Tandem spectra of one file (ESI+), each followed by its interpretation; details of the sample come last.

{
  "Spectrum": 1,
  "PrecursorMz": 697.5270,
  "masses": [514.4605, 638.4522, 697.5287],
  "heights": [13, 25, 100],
  "ann": ["", "C34H66NNaO6P+", "C37H75N2NaO6P+ precursor"]
}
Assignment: Probably SM 32:1;O2, C37H75N2O6P, as [M+Na]+. Estimated probability 0.87. Eluted at 5.2 min.

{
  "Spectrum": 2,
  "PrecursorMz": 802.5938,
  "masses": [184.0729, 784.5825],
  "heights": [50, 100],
  "ann": ["C5H15NO4P+", "C44H83NO8P+"]
}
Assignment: A weak lead: PC 36:2;O, C44H84NO9P, [M+H]+. This scan alone may not settle the call. Estimated probability 0.54. Eluted at 5.2 min.

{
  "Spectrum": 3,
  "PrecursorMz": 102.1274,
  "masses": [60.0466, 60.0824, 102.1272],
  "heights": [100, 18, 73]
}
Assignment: Ion formula probably C6H16N+. Much of the strong signal is not assigned to this ion. Eluted at 5.2 min.

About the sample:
Organism or sample type: Mus musculus
Strain: C57BL/6
Treatment: control diet
Material: plasma
Time: 24 weeks of age
Study: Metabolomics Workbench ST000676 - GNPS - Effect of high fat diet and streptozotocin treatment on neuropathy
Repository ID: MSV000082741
